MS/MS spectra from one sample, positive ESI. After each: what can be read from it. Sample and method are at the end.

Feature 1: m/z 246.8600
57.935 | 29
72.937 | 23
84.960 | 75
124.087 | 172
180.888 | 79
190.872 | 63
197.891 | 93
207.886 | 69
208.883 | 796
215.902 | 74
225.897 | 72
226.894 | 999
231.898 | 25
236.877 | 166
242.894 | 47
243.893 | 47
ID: Reads as inorganic or metal-containing ion. It comes off at 717 s.

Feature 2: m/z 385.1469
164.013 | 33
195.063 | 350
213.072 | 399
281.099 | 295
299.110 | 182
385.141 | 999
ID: Not annotated. It comes off at 225 s.

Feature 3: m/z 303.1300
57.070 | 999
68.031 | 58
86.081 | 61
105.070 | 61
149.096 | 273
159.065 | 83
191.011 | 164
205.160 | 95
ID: Low-mass fragments fit 159.065 C7H11O4+, 149.096 C10H13O+, 105.070 C8H9+, 57.070 C4H9+. Tentative formulas, best first: C11H19N4O6+, score 0.44. It comes off at 268 s.

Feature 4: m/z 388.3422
57.070 | 23
70.066 | 93 [C4H8N+]
88.076 | 69 [C4H10NO+]
114.091 | 118 [C6H12NO+]
132.102 | 999 [C6H14NO2+]
150.112 | 25
283.263 | 646 [C18H35O2+ (loss of C4H11NO2)]
284.267 | 69
388.342 | 471 [C22H46NO4+ (precursor)]
ID: Likely 2-[bis(2-hydroxyethyl)amino]ethyl hexadecanoate, CCCCCCCCCCCCCCCC(=O)OCCN(CCO)CCO or a close isomer (C22H45NO4, [M+H]+). It comes off at 399 s.
Chance of each structure for C22H45NO4 [M+H]+: 2-[bis(2-hydroxyethyl)amino]ethyl hexadecanoate, CCCCCCCCCCCCCCCC(=O)OCCN(CCO)CCO, p=70%; none of these, p=30%

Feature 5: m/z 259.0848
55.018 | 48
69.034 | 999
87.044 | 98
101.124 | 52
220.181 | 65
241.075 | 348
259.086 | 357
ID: Losses from the precursor: H2O to 241.075. Low-mass fragments fit 87.044 C4H7O2+, 69.034 C4H5O+. It comes off at 223 s.

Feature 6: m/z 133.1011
55.071 | 47
56.938 | 50
72.937 | 63
74.931 | 61
79.055 | 84 [C6H7+ (loss of C4H6)]
91.054 | 132 [C7H7+ (loss of C3H6)]
92.900 | 240
105.070 | 999 [C8H9+ (loss of C2H4)]
106.073 | 91
115.964 | 47
128.897 | 56
129.846 | 49
133.101 | 839 [C10H13+ (precursor)]
ID: Composition C10H13+; not identified further. This scan alone may not settle the call. It comes off at 291 s.

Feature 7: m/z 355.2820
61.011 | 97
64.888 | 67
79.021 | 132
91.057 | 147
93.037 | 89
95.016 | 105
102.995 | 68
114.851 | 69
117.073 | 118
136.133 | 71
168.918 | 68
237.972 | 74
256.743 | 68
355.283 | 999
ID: Composition C19H40NaO4+; not identified further. Another ion of the same compound would help confirm this. It comes off at 454 s.

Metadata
Acquired on: Q Exactive
Study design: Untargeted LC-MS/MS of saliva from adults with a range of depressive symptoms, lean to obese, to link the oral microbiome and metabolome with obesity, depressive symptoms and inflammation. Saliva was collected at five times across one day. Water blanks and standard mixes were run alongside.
Sample: run type: blank
Study: SEED - Saliva Dataset
Accession: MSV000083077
